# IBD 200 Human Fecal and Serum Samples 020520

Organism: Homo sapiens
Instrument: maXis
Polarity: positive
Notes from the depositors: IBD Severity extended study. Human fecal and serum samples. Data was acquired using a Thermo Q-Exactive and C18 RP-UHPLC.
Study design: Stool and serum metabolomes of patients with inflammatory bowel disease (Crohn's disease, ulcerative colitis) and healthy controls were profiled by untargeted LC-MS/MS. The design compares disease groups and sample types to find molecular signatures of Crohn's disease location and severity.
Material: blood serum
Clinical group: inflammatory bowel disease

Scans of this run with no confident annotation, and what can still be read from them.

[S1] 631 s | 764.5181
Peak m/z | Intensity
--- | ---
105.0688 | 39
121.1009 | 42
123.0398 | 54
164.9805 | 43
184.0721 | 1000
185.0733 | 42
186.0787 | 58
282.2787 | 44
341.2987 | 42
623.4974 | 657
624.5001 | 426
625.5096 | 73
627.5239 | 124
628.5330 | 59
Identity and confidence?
The ion is C43H75NO8P+.

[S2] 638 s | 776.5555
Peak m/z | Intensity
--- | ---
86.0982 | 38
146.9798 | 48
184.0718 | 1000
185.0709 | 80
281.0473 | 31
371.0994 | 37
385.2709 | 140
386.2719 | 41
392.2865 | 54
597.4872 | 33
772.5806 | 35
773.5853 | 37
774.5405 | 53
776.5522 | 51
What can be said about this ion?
Tentative composition C45H79NO7P+. This spectrum alone may not be enough to confirm it.

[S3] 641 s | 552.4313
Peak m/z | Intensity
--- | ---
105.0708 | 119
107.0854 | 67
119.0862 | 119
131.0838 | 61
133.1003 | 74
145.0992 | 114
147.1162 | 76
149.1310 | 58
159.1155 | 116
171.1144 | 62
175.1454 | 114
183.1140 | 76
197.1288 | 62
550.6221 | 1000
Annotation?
By mass alone: 119.0862 C9H11+, 107.0854 C8H11+, 105.0708 C8H9+.

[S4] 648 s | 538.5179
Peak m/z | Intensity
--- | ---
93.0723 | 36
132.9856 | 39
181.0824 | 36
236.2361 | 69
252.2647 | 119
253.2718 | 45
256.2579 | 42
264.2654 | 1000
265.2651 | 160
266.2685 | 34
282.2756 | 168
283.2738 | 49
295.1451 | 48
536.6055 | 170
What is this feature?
The ion is C34H68NO3+. A better scan would help confirm this. Some main peaks are unassigned, so the spectrum may be mixed.

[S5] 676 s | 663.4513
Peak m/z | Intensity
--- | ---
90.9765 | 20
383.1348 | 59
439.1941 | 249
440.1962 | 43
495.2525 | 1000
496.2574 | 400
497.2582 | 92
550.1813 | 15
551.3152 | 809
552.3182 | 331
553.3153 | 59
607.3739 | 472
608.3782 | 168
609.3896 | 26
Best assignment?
Tentative composition C42H64O4P+. Some main peaks are unassigned, so the spectrum may be mixed.

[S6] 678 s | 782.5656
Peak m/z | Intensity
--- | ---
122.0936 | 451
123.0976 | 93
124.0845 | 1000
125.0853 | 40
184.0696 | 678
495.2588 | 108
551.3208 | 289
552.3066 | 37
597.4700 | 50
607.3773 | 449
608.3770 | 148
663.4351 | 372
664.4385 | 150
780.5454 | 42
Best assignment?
Tentative composition C44H81NO8P+. Some main peaks are unassigned, so the spectrum may be mixed.

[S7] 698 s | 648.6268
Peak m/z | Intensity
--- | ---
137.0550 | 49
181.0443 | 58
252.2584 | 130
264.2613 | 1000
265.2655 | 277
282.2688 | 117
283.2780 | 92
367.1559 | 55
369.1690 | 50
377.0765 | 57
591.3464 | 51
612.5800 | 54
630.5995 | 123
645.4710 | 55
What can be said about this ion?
The ion is C42H82NO3+. A better scan would help confirm this. Some main peaks are unassigned, so the spectrum may be mixed.

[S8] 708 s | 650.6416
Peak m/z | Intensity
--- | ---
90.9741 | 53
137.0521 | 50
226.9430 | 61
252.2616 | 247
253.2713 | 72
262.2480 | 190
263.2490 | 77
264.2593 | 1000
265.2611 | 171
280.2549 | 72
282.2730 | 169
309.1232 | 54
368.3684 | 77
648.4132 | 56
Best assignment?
Tentative composition C42H84NO3+. Some main peaks are unassigned, so the spectrum may be mixed.

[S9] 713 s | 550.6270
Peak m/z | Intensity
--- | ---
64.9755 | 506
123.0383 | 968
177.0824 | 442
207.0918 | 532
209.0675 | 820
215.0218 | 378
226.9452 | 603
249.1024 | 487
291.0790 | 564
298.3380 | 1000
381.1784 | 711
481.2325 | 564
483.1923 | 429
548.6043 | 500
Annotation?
Tentative composition C38H80N+. A better scan would help confirm this.

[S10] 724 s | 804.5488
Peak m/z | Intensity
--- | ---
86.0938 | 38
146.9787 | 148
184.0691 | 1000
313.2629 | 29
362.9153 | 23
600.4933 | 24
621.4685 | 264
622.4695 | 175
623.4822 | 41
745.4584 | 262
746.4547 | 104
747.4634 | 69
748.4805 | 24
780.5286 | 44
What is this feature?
Tentative composition C46H79NO8P+.

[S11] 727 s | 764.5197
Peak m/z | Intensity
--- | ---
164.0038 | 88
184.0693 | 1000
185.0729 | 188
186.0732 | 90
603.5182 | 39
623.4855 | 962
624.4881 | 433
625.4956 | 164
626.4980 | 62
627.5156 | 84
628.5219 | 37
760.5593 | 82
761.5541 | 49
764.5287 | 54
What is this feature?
Tentative composition C43H75NO8P+.

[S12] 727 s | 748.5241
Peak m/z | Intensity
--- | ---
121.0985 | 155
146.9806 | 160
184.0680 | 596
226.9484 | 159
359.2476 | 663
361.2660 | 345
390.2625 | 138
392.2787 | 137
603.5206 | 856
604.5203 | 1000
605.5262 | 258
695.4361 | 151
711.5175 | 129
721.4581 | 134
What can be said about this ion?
Tentative composition C43H75NO7P+.

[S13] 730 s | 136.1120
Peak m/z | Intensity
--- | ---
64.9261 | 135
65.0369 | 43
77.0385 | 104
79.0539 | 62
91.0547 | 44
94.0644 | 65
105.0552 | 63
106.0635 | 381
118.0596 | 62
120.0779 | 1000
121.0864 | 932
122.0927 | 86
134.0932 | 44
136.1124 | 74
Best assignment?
The ion is C9H14N+. A better scan would help confirm this. Some main peaks are unassigned, so the spectrum may be mixed.

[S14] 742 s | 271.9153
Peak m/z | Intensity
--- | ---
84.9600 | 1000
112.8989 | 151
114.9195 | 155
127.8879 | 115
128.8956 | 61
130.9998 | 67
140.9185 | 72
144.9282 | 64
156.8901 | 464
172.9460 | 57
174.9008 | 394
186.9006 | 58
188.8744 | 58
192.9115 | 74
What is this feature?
Reads as inorganic or metal-containing ion. (p = 0.80)
